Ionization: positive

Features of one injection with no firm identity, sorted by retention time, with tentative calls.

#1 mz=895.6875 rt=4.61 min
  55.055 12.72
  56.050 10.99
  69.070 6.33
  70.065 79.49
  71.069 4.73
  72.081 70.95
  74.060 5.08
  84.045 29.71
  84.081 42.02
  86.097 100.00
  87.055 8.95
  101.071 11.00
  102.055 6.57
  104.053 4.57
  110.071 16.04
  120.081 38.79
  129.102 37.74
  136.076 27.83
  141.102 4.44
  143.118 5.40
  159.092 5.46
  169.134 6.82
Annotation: Small ions: 169.134 C9H17N2O+, 159.092 C10H11N2+, 143.118 C7H15N2O+, 136.076 C8H10NO+, 129.102 C6H13N2O+, 120.081 C8H10N+, 110.071 C5H8N3+, 102.055 C4H8NO2+, 101.071 C4H9N2O+, 87.055 C3H7N2O+, 86.097 C5H12N+, 84.081 C5H10N+, 84.045 C4H6NO+, 74.060 C3H8NO+, 72.081 C4H10N+, 70.065 C4H8N+, 69.070 C5H9+, 56.050 C3H6N+, 55.055 C4H7+. No formula scored well. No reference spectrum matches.

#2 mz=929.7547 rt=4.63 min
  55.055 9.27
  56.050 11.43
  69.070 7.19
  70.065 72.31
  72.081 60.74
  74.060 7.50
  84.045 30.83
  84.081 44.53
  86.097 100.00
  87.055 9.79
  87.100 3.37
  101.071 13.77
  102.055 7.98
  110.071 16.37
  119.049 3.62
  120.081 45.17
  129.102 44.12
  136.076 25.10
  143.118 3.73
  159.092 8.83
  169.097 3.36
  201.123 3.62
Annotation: Small ions: 159.092 C10H11N2+, 136.076 C8H10NO+, 129.102 C6H13N2O+, 120.081 C8H10N+, 110.071 C5H8N3+, 102.055 C4H8NO2+, 101.071 C4H9N2O+, 87.055 C3H7N2O+, 86.097 C5H12N+, 84.081 C5H10N+, 84.045 C4H6NO+, 74.060 C3H8NO+, 72.081 C4H10N+, 70.065 C4H8N+, 69.070 C5H9+, 56.050 C3H6N+, 55.055 C4H7+. No formula scored well. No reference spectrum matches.

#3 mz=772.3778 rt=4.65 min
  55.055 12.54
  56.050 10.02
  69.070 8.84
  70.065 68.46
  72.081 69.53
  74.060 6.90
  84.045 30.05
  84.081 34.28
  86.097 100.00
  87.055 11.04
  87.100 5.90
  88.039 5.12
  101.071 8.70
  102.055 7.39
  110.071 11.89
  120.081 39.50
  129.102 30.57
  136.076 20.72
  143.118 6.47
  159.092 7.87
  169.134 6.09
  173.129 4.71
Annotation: Small ions: 169.134 C9H17N2O+, 159.092 C10H11N2+, 143.118 C7H15N2O+, 136.076 C8H10NO+, 129.102 C6H13N2O+, 120.081 C8H10N+, 110.071 C5H8N3+, 102.055 C4H8NO2+, 101.071 C4H9N2O+, 88.039 C3H6NO2+, 87.055 C3H7N2O+, 86.097 C5H12N+, 84.081 C5H10N+, 84.045 C4H6NO+, 74.060 C3H8NO+, 72.081 C4H10N+, 70.065 C4H8N+, 69.070 C5H9+, 56.050 C3H6N+, 55.055 C4H7+. No formula scored well. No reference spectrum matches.

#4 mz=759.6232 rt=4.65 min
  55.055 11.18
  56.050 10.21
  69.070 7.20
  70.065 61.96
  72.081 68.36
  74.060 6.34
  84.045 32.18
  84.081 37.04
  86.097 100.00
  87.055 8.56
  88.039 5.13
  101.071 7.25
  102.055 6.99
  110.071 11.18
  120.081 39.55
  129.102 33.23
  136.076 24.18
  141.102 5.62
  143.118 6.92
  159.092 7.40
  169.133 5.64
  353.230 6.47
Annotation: Small ions: 159.092 C10H11N2+, 143.118 C7H15N2O+, 141.102 C7H13N2O+, 136.076 C8H10NO+, 129.102 C6H13N2O+, 120.081 C8H10N+, 110.071 C5H8N3+, 102.055 C4H8NO2+, 101.071 C4H9N2O+, 88.039 C3H6NO2+, 87.055 C3H7N2O+, 86.097 C5H12N+, 84.081 C5H10N+, 84.045 C4H6NO+, 74.060 C3H8NO+, 72.081 C4H10N+, 70.065 C4H8N+, 69.070 C5H9+, 56.050 C3H6N+, 55.055 C4H7+. Ranked ion formulas (unconfirmed): C46H83N2O6+ (93% of fragment height). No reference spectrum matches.

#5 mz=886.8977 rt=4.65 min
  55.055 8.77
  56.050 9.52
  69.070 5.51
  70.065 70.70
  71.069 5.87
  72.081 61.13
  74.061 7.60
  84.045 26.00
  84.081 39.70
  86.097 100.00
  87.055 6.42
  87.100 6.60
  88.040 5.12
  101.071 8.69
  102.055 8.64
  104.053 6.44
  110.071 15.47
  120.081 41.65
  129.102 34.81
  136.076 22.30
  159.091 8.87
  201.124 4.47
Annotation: Small ions: 159.091 C10H11N2+, 136.076 C8H10NO+, 129.102 C6H13N2O+, 120.081 C8H10N+, 110.071 C5H8N3+, 102.055 C4H8NO2+, 101.071 C4H9N2O+, 88.040 C3H6NO2+, 87.055 C3H7N2O+, 86.097 C5H12N+, 84.081 C5H10N+, 84.045 C4H6NO+, 74.061 C3H8NO+, 72.081 C4H10N+, 70.065 C4H8N+, 69.070 C5H9+, 56.050 C3H6N+, 55.055 C4H7+. No formula scored well. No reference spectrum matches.

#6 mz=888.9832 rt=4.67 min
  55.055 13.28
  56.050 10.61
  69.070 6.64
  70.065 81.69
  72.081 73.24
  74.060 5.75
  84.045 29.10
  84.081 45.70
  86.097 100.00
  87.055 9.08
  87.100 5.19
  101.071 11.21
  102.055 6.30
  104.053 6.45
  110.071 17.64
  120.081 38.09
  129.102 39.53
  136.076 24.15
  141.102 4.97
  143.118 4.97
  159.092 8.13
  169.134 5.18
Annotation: Small ions: 169.134 C9H17N2O+, 159.092 C10H11N2+, 136.076 C8H10NO+, 129.102 C6H13N2O+, 120.081 C8H10N+, 110.071 C5H8N3+, 102.055 C4H8NO2+, 101.071 C4H9N2O+, 87.055 C3H7N2O+, 86.097 C5H12N+, 84.081 C5H10N+, 84.045 C4H6NO+, 74.060 C3H8NO+, 72.081 C4H10N+, 70.065 C4H8N+, 69.070 C5H9+, 56.050 C3H6N+, 55.055 C4H7+. No formula scored well. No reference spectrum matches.

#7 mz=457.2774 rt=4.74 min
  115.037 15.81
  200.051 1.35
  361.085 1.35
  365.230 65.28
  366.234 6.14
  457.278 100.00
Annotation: No formula scored well. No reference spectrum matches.

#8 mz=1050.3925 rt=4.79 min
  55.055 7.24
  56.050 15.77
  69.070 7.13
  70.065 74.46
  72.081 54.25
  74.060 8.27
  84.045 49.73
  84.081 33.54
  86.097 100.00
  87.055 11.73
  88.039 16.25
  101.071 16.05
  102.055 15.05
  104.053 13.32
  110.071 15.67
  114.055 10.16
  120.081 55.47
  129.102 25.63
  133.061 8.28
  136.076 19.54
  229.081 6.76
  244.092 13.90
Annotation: Small ions: 136.076 C8H10NO+, 129.102 C6H13N2O+, 120.081 C8H10N+, 114.055 C5H8NO2+, 110.071 C5H8N3+, 102.055 C4H8NO2+, 101.071 C4H9N2O+, 88.039 C3H6NO2+, 87.055 C3H7N2O+, 86.097 C5H12N+, 84.081 C5H10N+, 84.045 C4H6NO+, 74.060 C3H8NO+, 72.081 C4H10N+, 70.065 C4H8N+, 69.070 C5H9+, 56.050 C3H6N+, 55.055 C4H7+. No formula scored well. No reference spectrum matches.

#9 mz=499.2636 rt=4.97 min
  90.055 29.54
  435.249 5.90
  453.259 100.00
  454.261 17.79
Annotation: Mass differences fit CH2O2 to 453.259. Small ions: 90.055 C3H8NO2+. No formula scored well. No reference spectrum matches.

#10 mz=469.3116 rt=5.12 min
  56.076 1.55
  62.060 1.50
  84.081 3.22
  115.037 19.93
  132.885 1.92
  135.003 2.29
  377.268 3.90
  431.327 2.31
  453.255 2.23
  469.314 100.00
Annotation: Small ions: 84.081 C5H10N+, 62.060 C2H8NO+. No formula scored well. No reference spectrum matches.

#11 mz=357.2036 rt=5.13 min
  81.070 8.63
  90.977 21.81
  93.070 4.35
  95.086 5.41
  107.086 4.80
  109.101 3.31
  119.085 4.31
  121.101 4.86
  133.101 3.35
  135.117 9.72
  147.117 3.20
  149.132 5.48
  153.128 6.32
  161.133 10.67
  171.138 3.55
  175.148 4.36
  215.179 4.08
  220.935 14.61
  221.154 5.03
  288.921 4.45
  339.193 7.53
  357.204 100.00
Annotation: C20H30NaO4+; most likely C20H30O4 as [M+Na]+. No structure assigned. A better scan would help confirm this. Estimated probability 0.72.
Peak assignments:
m/z 81.070 C6H9+
m/z 93.070 C7H9+
m/z 95.086 C7H11+
m/z 107.086 C8H11+
m/z 109.101 C8H13+
m/z 119.085 C9H11+
m/z 121.101 C9H13+
m/z 133.101 C10H13+
m/z 135.117 C10H15+
m/z 147.117 C11H15+
m/z 149.132 C11H17+
m/z 153.128 C10H17O+
m/z 161.133 C12H17+ (C8H13NaO4 lost)
m/z 171.138 C10H19O2+ (C10H11NaO2 lost)
m/z 175.148 C13H19+ (C7H11NaO4 lost)
m/z 215.179 C16H23+ (C4H7NaO4 lost)
m/z 221.154 C14H21O2+ (C6H9NaO2 lost)
m/z 339.193 C20H28NaO3+ (H2O lost)
m/z 357.204 C20H30NaO4+ precursor

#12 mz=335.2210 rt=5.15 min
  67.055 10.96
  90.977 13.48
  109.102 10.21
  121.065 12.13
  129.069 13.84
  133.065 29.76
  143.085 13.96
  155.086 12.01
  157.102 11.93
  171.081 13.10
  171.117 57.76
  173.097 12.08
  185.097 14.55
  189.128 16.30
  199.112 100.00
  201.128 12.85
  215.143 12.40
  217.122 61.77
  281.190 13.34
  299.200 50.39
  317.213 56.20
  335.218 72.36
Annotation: Mass differences fit 2 H2O to 299.200, 3 H2O to 281.190. Ranked ion formulas (unconfirmed): C20H31O4+ (78% of fragment height). Under C20H31O4+: fragments: 317.213 C20H29O3+, 299.200 C20H27O2+, 281.190 C20H25O+, 217.122 C14H17O2+, 215.143 C15H19O+, 201.128 C14H17O+, 189.128 C13H17O+, 173.097 C12H13O+, 171.117 C13H15+, 171.081 C12H11O+, 157.102 C12H13+, 155.086 C12H11+, 143.085 C11H11+, 133.065 C9H9O+, 129.069 C10H9+, 121.065 C8H9O+, 109.102 C8H13+, 67.055 C5H7+. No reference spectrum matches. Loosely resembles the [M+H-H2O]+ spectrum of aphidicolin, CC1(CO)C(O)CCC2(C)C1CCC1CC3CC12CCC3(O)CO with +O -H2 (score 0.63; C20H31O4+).

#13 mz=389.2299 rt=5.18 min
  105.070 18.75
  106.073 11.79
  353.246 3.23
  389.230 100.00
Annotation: C21H34NaO5+; most likely C21H34O5 as [M+Na]+. No structure assigned. A better scan would help confirm this. Estimated probability 0.76.
Peak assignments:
m/z 105.070 C8H9+
m/z 389.230 C21H34NaO5+ precursor
Possible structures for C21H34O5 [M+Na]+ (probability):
CC12CCC(O)CC1CCC1C2C(O)CC2(C)C1CCC2(O)C(=O)CO (0.31)
not listed (0.69)

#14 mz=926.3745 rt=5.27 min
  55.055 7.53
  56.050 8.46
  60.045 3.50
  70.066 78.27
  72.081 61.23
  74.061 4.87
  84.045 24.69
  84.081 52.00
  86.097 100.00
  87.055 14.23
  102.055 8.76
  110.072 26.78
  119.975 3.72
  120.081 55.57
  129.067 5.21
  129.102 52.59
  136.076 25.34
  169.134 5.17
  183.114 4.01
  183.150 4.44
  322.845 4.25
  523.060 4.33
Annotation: Small ions: 136.076 C8H10NO+, 129.102 C6H13N2O+, 120.081 C8H10N+, 110.072 C5H8N3+, 102.055 C4H8NO2+, 87.055 C3H7N2O+, 86.097 C5H12N+, 84.081 C5H10N+, 84.045 C4H6NO+, 72.081 C4H10N+, 70.066 C4H8N+, 56.050 C3H6N+. No formula scored well. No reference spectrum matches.

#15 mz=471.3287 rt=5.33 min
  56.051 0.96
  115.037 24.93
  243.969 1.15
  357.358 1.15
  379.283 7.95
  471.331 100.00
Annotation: Tentative composition C24H48NaO7+. A better scan would help confirm this. Estimated probability 0.82.
Peak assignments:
m/z 115.037 C3H8NaO3+
m/z 379.283 C21H40NaO4+ (C3H8O3 lost)
m/z 471.331 C24H48NaO7+ precursor
